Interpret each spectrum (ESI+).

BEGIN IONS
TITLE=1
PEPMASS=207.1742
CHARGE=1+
57.0703 9 C4H9+ (C10H14O lost)
67.0545 24 C5H7+ (C9H16O lost)
79.0545 11 C6H7+ (C8H16O lost)
81.0699 28 C6H9+ (C8H14O lost)
84.9597 56
85.0647 11 C5H9O+ (C9H14 lost)
91.0541 18 C7H7+ (C7H16O lost)
93.0698 22 C7H9+ (C7H14O lost)
95.0854 33 C7H11+ (C7H12O lost)
97.0648 8 C6H9O+ (C8H14 lost)
102.9701 15
105.0698 20 C8H9+ (C6H14O lost)
107.0855 25 C8H11+ (C6H12O lost)
109.1011 37 C8H13+ (C6H10O lost)
119.0855 34 C9H11+ (C5H12O lost)
121.1012 20 C9H13+ (C5H10O lost)
123.1168 21 C9H15+ (C5H8O lost)
133.1011 44 C10H13+ (C4H10O lost)
137.0958 10 C9H13O+ (C5H10 lost)
143.9967 26
147.1167 62 C11H15+ (C3H8O lost)
149.1326 14 C11H17+ (C3H6O lost)
161.1326 23 C12H17+ (C2H6O lost)
163.1485 15 C12H19+ (C2H4O lost)
171.1170 10
189.1277 16
189.1636 100 C14H21+ (H2O lost)
207.1743 84 C14H23O+ precursor
END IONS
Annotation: C14H23O+; most likely C14H22O as [M+H]+. No structure assigned. (p = 0.75). RT = 4.5 min

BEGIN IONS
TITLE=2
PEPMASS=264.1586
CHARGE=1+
71.0857 11 C5H11+ (C10H11NO3 lost)
81.0699 9 C6H9+ (C9H13NO3 lost)
83.0492 11 C5H7O+ (C10H15NO2 lost)
91.0543 6 C7H7+ (C8H15NO3 lost)
93.0699 9 C7H9+ (C8H13NO3 lost)
95.0854 6 C7H11+ (C8H11NO3 lost)
97.0647 5 C6H9O+ (C9H13NO2 lost)
99.0804 7 C6H11O+ (C9H11NO2 lost)
107.0855 7 C8H11+ (C7H11NO3 lost)
109.0647 6 C7H9O+ (C8H13NO2 lost)
119.0857 14 C9H11+ (C6H11NO3 lost)
120.0808 100 C8H10N+ (C7H12O3 lost)
121.1011 18 C9H13+ (C6H9NO3 lost)
130.0500 25 C5H8NO3+ (C10H14 lost)
133.1011 7 C10H13+ (C5H9NO3 lost)
135.0806 5 C9H11O+ (C6H11NO2 lost)
137.0958 15 C9H13O+ (C6H9NO2 lost)
144.9921 6
145.1015 5 C11H13+ (C4H9NO3 lost)
149.0960 26 C10H13O+ (C5H9NO2 lost)
161.0957 6 C11H13O+ (C4H9NO2 lost)
161.1324 6 C12H17+ (C3H5NO3 lost)
163.0026 16
166.0862 75 C9H12NO2+ (C6H10O lost)
179.1066 6 C11H15O2+ (C4H7NO lost)
185.1323 5 C14H17+ (CH5NO3 lost)
199.1480 5
245.1532 7
END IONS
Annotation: [M+H]+ of C15H21NO3; probably Phe-C6:0, CCCCCC(=O)NC(Cc1ccccc1)C(=O)O or a near isomer. Likely class: Carboxylic acids and derivatives. (p = 0.75). RT = 4.5 min.
Chance of each structure for C15H21NO3 [M+H]+: Phe-C6:0, CCCCCC(=O)NC(Cc1ccccc1)C(=O)O: 0.43 | something else: 0.57

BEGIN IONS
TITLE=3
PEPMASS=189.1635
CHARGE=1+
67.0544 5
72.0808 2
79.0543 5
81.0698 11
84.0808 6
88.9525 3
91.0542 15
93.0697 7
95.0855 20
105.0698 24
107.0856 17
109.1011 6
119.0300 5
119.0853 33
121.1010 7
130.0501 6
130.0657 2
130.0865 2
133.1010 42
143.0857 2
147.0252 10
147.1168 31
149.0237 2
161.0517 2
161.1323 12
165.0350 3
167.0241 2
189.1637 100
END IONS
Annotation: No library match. No confident formula. Mass differences fit C2H4 to 161.1323, C3H6 to 147.1168, C4H8 to 133.1010, C5H8 to 121.1010. Fragments with one fitting formula: 161.1323 C12H17+, 147.1168 C11H15+, 133.1010 C10H13+, 121.1010 C9H13+, 119.0853 C9H11+, 109.1011 C8H13+, 107.0856 C8H11+, 105.0698 C8H9+, 95.0855 C7H11+, 93.0697 C7H9+, 91.0542 C7H7+, 81.0698 C6H9+, 79.0543 C6H7+, 67.0544 C5H7+. RT = 4.5 min

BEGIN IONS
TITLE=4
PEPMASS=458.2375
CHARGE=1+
67.0545 22 C5H7+
79.0542 19 C6H7+
81.0699 65 C6H9+
87.0440 28 C4H7O2+
91.0541 15 C7H7+
93.0698 45 C7H9+
95.0854 60 C7H11+
105.0699 18 C8H9+
107.0855 39 C8H11+
109.1012 20 C8H13+
111.0441 17 C6H7O2+
115.0390 14 C5H7O3+
119.0854 20 C9H11+
121.1012 20 C9H13+
131.0850 21 C10H11+
133.1010 23 C10H13+
135.1167 100 C10H15+
137.1326 29 C10H17+
145.1011 28 C11H13+
149.1324 32 C11H17+
159.1167 13 C12H15+
169.1013 13 C13H13+
185.1320 18 C14H17+
187.1480 70 C14H19+
201.1637 12 C15H21+
211.1479 20 C16H19+
229.1583 27 C16H21O+
247.1688 64 C16H23O2+
END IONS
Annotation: Ion formula probably C22H36NO9+. (p = 0.63). RT = 4.6 min

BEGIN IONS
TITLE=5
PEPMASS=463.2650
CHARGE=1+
57.0704 13 C4H9+
61.0400 19
67.0545 28 C5H7+
69.0701 23 C5H9+
71.0858 11 C5H11+
81.0700 42 C6H9+
83.0856 18 C6H11+
93.0698 13 C7H9+
95.0854 45 C7H11+
97.0648 14 C6H9O+
97.1011 17 C7H13+
107.0855 22 C8H11+
109.1011 37 C8H13+
111.1167 11 C8H15+
121.1011 48 C9H13+
123.1167 17 C9H15+
125.0959 14 C8H13O+
135.1167 48 C10H15+
141.0181 22 C6H5O4+
149.1324 16 C11H17+
159.0288 48 C6H7O5+
189.1638 15 C14H21+
191.1793 97 C14H23+
207.1745 17 C14H23O+
209.1899 100 C14H25O+
227.2005 71 C14H27O2+
251.2001 19 C16H27O2+
367.2127 14 C20H31O6+ (C4H9NaO lost)
END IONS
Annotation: Ion formula probably C24H40NaO7+. Another ion of the same compound would help confirm this. (p = 0.55). RT = 4.7 min

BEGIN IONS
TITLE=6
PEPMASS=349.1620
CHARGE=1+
69.0702 3
81.0700 6 C6H9+
85.0284 22 C4H5O2+
95.0854 6 C7H11+
97.1009 3
107.0855 2
109.1009 5 C8H13+
119.0855 2
135.1172 2
159.1178 2
187.1118 2
289.1040 100 C14H18NaO5+ (C3H8O lost)
290.1075 7
331.1877 8
349.1599 3 C17H26NaO6+ precursor
END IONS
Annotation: Ion formula probably C17H26NaO6+. (p = 0.83). RT = 4.7 min

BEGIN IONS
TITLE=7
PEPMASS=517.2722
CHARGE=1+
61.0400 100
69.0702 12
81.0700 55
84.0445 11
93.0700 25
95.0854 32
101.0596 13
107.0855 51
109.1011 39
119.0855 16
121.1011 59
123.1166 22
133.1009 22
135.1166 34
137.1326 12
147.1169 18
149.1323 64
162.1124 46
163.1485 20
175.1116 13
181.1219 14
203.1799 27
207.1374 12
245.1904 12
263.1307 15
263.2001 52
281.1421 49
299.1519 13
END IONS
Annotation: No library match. Candidate ion formulas, none certain: C28H41N2O5S+, score 0.25. Fragments with one fitting formula: 163.1485 C12H19+, 162.1124 C7H16NO3+, 149.1323 C11H17+, 147.1169 C11H15+, 137.1326 C10H17+, 135.1166 C10H15+, 133.1009 C10H13+, 123.1166 C9H15+, 121.1011 C9H13+, 119.0855 C9H11+, 109.1011 C8H13+, 107.0855 C8H11+, 101.0596 C5H9O2+, 95.0854 C7H11+, 93.0700 C7H9+, 84.0445 C4H6NO+, 81.0700 C6H9+, 69.0702 C5H9+. RT = 4.6 min

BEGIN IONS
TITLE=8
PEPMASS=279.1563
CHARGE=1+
61.0401 10
67.0545 33 C5H7+
81.0701 59 C6H9+ (C8H15NaO4 lost)
83.0857 16 C6H11+ (C8H13NaO4 lost)
93.0699 27 C7H9+ (C7H15NaO4 lost)
95.0855 53 C7H11+ (C7H13NaO4 lost)
105.0697 8 C8H9+ (C6H15NaO4 lost)
107.0854 27 C8H11+ (C6H13NaO4 lost)
109.1011 27 C8H13+ (C6H11NaO4 lost)
119.0849 12 C9H11+ (C5H13NaO4 lost)
121.1011 21 C9H13+ (C5H11NaO4 lost)
123.1166 20 C9H15+ (C5H9NaO4 lost)
131.0856 15 C10H11+ (C4H13NaO4 lost)
135.1171 8 C10H15+ (C4H9NaO4 lost)
149.0230 20
149.0964 22 C10H13O+ (C4H11NaO3 lost)
159.1167 10 C12H15+ (C2H9NaO4 lost)
161.1320 8 C12H17+ (C2H7NaO4 lost)
165.0909 20 C10H13O2+ (C4H11NaO2 lost)
173.1326 16 C13H17+ (CH7NaO4 lost)
204.0440 8
215.1431 9
217.1175 28
233.1534 9
243.1378 16
261.1476 18
261.1844 9
279.1559 100 C14H24NaO4+ precursor
END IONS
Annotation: Ion formula probably C14H24NaO4+. (p = 0.59). RT = 4.6 min

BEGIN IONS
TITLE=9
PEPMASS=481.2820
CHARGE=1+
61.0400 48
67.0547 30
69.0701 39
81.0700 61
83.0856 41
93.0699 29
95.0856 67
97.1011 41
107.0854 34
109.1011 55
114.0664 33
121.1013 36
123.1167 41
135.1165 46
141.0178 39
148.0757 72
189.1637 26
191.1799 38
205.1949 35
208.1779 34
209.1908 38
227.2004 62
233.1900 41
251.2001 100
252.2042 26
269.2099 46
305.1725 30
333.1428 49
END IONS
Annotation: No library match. No confident formula. Fragments with one fitting formula: 135.1165 C10H15+, 123.1167 C9H15+, 121.1013 C9H13+, 109.1011 C8H13+, 107.0854 C8H11+, 97.1011 C7H13+, 95.0856 C7H11+, 93.0699 C7H9+, 83.0856 C6H11+, 81.0700 C6H9+, 69.0701 C5H9+, 67.0547 C5H7+. RT = 4.5 min

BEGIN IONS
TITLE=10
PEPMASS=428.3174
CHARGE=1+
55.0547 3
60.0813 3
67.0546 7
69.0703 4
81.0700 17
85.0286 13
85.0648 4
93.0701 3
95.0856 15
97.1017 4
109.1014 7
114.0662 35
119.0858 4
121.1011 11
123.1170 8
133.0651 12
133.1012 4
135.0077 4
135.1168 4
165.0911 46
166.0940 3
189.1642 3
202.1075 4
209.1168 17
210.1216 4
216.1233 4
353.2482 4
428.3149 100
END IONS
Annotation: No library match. No confident formula. Fragments with one fitting formula: 135.1168 C10H15+, 133.1012 C10H13+, 123.1170 C9H15+, 121.1011 C9H13+, 119.0858 C9H11+, 114.0662 C4H8N3O+, 109.1014 C8H13+, 97.1017 C7H13+, 95.0856 C7H11+, 93.0701 C7H9+, 85.0648 C5H9O+, 85.0286 C4H5O2+, 81.0700 C6H9+, 69.0703 C5H9+, 67.0546 C5H7+, 60.0813 C3H10N+, 55.0547 C4H7+. RT = 4.7 min

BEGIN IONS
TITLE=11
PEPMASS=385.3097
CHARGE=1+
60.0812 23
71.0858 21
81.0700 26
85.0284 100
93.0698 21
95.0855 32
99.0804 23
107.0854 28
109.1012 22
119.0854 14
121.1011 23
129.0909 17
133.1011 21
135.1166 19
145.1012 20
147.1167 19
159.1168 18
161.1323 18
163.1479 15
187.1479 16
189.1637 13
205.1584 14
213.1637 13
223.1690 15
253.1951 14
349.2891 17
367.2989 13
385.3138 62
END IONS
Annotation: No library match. No confident formula. Mass differences fit H2O to 367.2989, 2 H2O to 349.2891. Fragments with one fitting formula: 163.1479 C12H19+, 161.1323 C12H17+, 159.1168 C12H15+, 147.1167 C11H15+, 145.1012 C11H13+, 135.1166 C10H15+, 133.1011 C10H13+, 129.0909 C7H13O2+, 121.1011 C9H13+, 119.0854 C9H11+, 109.1012 C8H13+, 107.0854 C8H11+, 99.0804 C6H11O+, 95.0855 C7H11+, 93.0698 C7H9+, 85.0284 C4H5O2+, 81.0700 C6H9+, 71.0858 C5H11+, 60.0812 C3H10N+. RT = 4.5 min

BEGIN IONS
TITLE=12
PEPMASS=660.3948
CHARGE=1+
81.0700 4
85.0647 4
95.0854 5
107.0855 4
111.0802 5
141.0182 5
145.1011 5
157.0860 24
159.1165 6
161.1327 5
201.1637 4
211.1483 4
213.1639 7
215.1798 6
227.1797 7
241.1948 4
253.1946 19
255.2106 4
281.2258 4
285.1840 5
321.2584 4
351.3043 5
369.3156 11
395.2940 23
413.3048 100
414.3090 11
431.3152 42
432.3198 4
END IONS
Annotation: C33H58NO12+; most likely C33H54O12 as [M+NH4]+. No structure assigned. RT = 4.5 min

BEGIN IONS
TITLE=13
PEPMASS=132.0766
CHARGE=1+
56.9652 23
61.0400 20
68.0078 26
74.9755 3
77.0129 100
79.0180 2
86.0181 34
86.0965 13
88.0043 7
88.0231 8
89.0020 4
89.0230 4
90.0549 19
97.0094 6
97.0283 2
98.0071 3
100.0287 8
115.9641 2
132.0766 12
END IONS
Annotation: C4H10N3O2+; most likely C4H9N3O2 as [M+H]+. No structure assigned. Much of the strong signal is not assigned to this ion. RT = 4.7 min

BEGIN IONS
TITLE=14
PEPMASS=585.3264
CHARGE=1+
81.0700 7 C6H9+
95.0855 7 C7H11+
105.0699 2
107.0855 5 C8H11+
109.1010 3
119.0855 6 C9H11+
121.1010 3
133.1007 5 C10H13+
135.1167 5 C10H15+
137.1321 2
145.1016 5 C11H13+
147.1165 6 C11H15+
159.1168 15 C12H15+
160.1200 3
161.1324 9 C12H17+
173.1325 5 C13H17+
181.1224 2
199.1483 5 C15H19+
209.1344 3
213.1638 5 C16H21+
313.2142 2
319.2412 5 C24H31+
337.2520 10
338.2548 2
355.2632 100 C24H35O2+
356.2664 30
373.2737 26 C24H37O3+
374.2776 6
END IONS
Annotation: C30H49O11+; most likely C30H48O11 as [M+H]+. No structure assigned. Likely class: Steroids and steroid derivatives. (p = 0.71). RT = 4.5 min.
Chance of each structure for C30H48O11 [M+H]+: hyocholate 6-O-(beta-glucuronate), CC(CCC(=O)O)C1CCC2C3C(O)C(OC4OC(C(=O)O)C(O)C(O)C4O)C4CC(O)CCC4(C)C3CCC12C: 0.08 | CC(CCC(=O)O)C1CCC2C3C(OC4OC(C(=O)O)C(O)C(O)C4O)C(O)C4CC(O)CCC4(C)C3CCC12C: 0.06 | something else: 0.86

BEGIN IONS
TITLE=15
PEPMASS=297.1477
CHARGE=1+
55.0546 10 C4H7+
67.0546 19 C5H7+
69.0701 12 C5H9+
71.0856 11 C5H11+
73.0650 10 C4H9O+
81.0699 28 C6H9+
83.0855 13 C6H11+
85.1012 13 C6H13+
93.0698 14 C7H9+
95.0856 28 C7H11+
107.0849 14 C8H11+ (C11H10O3 lost)
109.1012 22 C8H13+ (C11H8O3 lost)
113.0958 13 C7H13O+ (C12H8O2 lost)
121.1009 14 C9H13+ (C10H8O3 lost)
123.1166 11 C9H15+ (C10H6O3 lost)
131.0492 35 C9H7O+ (C10H14O2 lost)
133.1010 14 C10H13+ (C9H8O3 lost)
135.1164 12 C10H15+ (C9H6O3 lost)
147.0440 43 C9H7O2+ (C10H14O lost)
153.1272 11
180.1014 10
209.0958 11 C15H13O+ (C4H8O2 lost)
225.0909 68 C15H13O2+ (C4H8O lost)
237.0915 14 C16H13O2+ (C3H8O lost)
261.1841 12
279.1359 38
279.2300 22
297.1469 100 C19H21O3+ precursor
END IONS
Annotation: Ion formula probably C19H21O3+. (p = 0.59). RT = 4.7 min

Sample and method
Source: Homo sapiens
Mass spectrometer: Q Exactive
Sample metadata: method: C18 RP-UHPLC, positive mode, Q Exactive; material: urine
Dataset: IIN - Seed Urine Data
MassIVE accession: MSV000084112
